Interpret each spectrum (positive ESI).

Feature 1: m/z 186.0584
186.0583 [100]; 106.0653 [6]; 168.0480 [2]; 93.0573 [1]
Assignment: Tentative composition C8H12NO2S+. The call may need more than this one scan. It comes off at 566 s. Collision energy 30.
Peak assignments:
93.0573 C6H7N+•
106.0653 C7H8N+
168.0480 C8H10NOS+
186.0583 C8H12NO2S+ (precursor)

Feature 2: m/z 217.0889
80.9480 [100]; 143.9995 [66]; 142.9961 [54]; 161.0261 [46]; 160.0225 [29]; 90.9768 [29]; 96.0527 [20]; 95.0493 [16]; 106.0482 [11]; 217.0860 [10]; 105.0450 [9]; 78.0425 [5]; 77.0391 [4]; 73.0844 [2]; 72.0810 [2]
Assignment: Losses from the precursor: C4H8 to 161.0261. By mass alone: 95.0493 C6H7O+. It comes off at 567 s. Collision energy 30.

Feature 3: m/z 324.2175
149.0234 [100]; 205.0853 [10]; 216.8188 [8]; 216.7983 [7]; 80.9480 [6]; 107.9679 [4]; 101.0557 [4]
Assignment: C18H30NO4+; most likely C18H26O4 as [M+NH4]+. No structure assigned. Likely class: Benzene and substituted derivatives. It comes off at 568 s. Collision energy 30.
Peak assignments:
149.0234 C8H5O3+
Structure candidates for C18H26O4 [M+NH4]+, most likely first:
1-O-butyl 2-O-hexyl benzene-1,2-dicarboxylate, CCCCCCOC(=O)c1ccccc1C(=O)OCCCC, p=0.12
something else, p=0.88

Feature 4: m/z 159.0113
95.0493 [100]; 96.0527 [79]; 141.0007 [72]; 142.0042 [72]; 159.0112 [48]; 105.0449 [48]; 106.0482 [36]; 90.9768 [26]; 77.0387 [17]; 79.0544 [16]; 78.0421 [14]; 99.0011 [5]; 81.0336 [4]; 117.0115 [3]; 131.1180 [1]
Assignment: Best structure, with high confidence: Benzenesulfonic acid, O=S(=O)(O)c1ccccc1 (C6H6O3S, [M+H]+). Some main peaks are unassigned, so the spectrum may be mixed. It comes off at 569 s. Collision energy 30.

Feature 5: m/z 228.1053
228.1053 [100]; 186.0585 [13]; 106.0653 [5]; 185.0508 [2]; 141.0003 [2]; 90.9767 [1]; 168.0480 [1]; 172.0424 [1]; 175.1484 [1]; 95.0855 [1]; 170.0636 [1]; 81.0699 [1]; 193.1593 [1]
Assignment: Losses from the precursor: C3H6 to 186.0585. Formula candidates: C11H18NO2S+ (77% of fragment height). The first would be C11H17NO2S as [M+H]+. If C11H18NO2S+: main product ions: 186.0585 C8H12NO2S+, 172.0424 C7H10NO2S+, 170.0636 C8H12NOS+, 168.0480 C8H10NOS+, 141.0003 C6H5O2S+, 106.0653 C7H8N+, 95.0855 C7H11+, 81.0699 C6H9+. It comes off at 569 s. Collision energy 30.

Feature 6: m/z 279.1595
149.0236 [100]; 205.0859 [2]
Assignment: [M+H]+ of C16H22O4; a weak lead is Dibutyl phthalate, CCCCOC(=O)c1ccccc1C(=O)OCCCC or something close to it. It comes off at 571 s. Collision energy 30.
Peak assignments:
149.0236 C8H5O3+
Structure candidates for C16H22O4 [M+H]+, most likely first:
Dibutyl phthalate, CCCCOC(=O)c1ccccc1C(=O)OCCCC, p=0.44
Diisobutyl phthalate, CC(C)COC(=O)c1ccccc1C(=O)OCC(C)C, p=0.07
Octyl hydrogen phthalate, CCCCCCCCOC(=O)c1ccccc1C(=O)O, p=0.05
MEHP, CCCCC(CC)COC(=O)c1ccccc1C(=O)O, p=0.04
something else, p=0.40

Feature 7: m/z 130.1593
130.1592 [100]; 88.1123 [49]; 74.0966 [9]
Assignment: The ion is C8H20N+. It comes off at 571 s. Collision energy 30.
Peak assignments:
74.0966 C4H12N+
88.1123 C5H14N+
130.1592 C8H20N+ (precursor)

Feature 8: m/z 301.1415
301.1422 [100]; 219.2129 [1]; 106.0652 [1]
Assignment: The ion is C16H22NaO4+. A better scan would help confirm this. It comes off at 572 s. Collision energy 30.

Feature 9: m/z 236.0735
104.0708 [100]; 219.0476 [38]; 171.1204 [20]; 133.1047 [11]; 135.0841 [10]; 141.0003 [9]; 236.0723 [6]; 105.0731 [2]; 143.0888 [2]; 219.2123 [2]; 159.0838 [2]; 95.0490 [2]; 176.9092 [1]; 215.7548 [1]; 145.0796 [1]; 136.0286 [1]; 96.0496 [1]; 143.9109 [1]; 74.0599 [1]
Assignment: Tentative composition C12H14NO2S+. The call may need more than this one scan. It comes off at 572 s. Collision energy 30.
Peak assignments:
141.0003 C6H5O2S+
219.0476 C12H11O2S+
236.0723 C12H14NO2S+ (precursor)

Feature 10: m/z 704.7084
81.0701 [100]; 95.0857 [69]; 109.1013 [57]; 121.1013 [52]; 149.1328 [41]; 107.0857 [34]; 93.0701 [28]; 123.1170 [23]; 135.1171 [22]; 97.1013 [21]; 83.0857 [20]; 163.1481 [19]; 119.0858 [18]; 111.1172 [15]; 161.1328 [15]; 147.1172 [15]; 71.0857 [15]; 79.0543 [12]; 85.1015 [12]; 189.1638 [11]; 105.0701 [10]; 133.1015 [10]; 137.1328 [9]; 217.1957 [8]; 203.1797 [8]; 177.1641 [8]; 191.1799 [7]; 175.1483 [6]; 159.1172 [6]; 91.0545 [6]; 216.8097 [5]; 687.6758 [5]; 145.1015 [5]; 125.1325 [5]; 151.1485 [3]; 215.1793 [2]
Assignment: Formula candidates: C50H90N+ (100% of fragment height). The first would be C50H86 as [M+NH4]+. If C50H90N+: fragment formulas: 217.1957 C16H25+, 203.1797 C15H23+, 191.1799 C14H23+, 189.1638 C14H21+, 177.1641 C13H21+, 175.1483 C13H19+, 163.1481 C12H19+, 161.1328 C12H17+, 159.1172 C12H15+, 149.1328 C11H17+, 147.1172 C11H15+, 145.1015 C11H13+, 137.1328 C10H17+, 135.1171 C10H15+, 133.1015 C10H13+, 125.1325 C9H17+, 123.1170 C9H15+, 119.0858 C9H11+, 111.1172 C8H15+, 109.1013 C8H13+, 107.0857 C8H11+, 105.0701 C8H9+, 97.1013 C7H13+, 95.0857 C7H11+, 93.0701 C7H9+, 91.0545 C7H7+, 85.1015 C6H13+, 83.0857 C6H11+, 81.0701 C6H9+, 79.0543 C6H7+, 71.0857 C5H11+. It comes off at 572 s. Collision energy 30.

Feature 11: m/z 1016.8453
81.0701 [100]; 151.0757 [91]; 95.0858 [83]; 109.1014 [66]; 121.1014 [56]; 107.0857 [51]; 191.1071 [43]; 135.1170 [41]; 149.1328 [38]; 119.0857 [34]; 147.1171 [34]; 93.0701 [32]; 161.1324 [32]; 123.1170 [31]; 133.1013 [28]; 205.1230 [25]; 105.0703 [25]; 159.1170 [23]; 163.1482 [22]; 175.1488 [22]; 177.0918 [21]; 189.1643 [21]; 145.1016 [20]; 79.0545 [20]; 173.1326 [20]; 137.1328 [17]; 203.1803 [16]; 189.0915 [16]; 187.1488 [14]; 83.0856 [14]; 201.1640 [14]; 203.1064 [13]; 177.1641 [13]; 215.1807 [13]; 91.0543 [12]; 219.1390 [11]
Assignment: By mass alone: 173.1326 C13H17+, 163.1482 C12H19+, 161.1324 C12H17+, 159.1170 C12H15+, 151.0757 C9H11O2+, 149.1328 C11H17+, 147.1171 C11H15+, 145.1016 C11H13+, 137.1328 C10H17+, 135.1170 C10H15+, 133.1013 C10H13+, 123.1170 C9H15+, 119.0857 C9H11+, 109.1014 C8H13+, 107.0857 C8H11+, 105.0703 C8H9+, 95.0858 C7H11+, 93.0701 C7H9+, 91.0543 C7H7+, 83.0856 C6H11+, 81.0701 C6H9+, 79.0545 C6H7+. It comes off at 574 s. Collision energy 30.

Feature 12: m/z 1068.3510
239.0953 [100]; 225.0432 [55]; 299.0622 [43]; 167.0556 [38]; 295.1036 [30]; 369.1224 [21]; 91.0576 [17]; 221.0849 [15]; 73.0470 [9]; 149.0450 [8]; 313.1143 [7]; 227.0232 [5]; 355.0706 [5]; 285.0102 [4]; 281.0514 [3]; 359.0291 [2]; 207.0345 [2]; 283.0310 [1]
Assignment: Reads as siloxane background ion. It comes off at 574 s. Collision energy 30.

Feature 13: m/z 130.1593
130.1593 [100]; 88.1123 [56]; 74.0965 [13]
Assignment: The ion is C8H20N+. It comes off at 577 s. Collision energy 30.
Peak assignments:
74.0965 C4H12N+
88.1123 C5H14N+
130.1593 C8H20N+ (precursor)

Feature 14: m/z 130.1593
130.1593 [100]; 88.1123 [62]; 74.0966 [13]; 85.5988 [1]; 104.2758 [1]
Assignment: The ion is C8H20N+. It comes off at 579 s. Collision energy 30.
Peak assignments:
74.0966 C4H12N+
88.1123 C5H14N+
130.1593 C8H20N+ (precursor)

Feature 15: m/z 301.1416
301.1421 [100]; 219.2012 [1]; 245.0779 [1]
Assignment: The ion is C16H22NaO4+. A better scan would help confirm this. It comes off at 579 s. Collision energy 30.

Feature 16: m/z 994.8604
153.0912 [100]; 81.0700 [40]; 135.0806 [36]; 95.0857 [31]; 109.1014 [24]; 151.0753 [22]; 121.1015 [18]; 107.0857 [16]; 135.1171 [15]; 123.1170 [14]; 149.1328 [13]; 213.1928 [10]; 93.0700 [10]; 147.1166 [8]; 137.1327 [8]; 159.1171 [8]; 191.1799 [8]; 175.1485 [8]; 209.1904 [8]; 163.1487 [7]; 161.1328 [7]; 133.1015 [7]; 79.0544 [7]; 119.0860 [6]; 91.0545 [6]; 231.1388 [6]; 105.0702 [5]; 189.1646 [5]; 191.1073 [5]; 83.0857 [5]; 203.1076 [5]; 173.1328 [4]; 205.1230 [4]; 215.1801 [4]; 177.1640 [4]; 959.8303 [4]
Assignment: By mass alone: 163.1487 C12H19+, 161.1328 C12H17+, 159.1171 C12H15+, 153.0912 C9H13O2+, 149.1328 C11H17+, 147.1166 C11H15+, 137.1327 C10H17+, 135.1171 C10H15+, 135.0806 C9H11O+, 133.1015 C10H13+, 123.1170 C9H15+, 119.0860 C9H11+, 109.1014 C8H13+, 107.0857 C8H11+, 105.0702 C8H9+, 95.0857 C7H11+, 93.0700 C7H9+, 91.0545 C7H7+, 81.0700 C6H9+, 79.0544 C6H7+. It comes off at 583 s. Collision energy 30.

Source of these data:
Organism or sample type: Arabidopsis thaliana
Acquired on: Thermo Q Exactive HF hybrid Orbitrap
Method: lipidomics, CSH C18, positive mode
Material: plant tissue
Title: Arabidopsis Nit1 knockout metabolomics
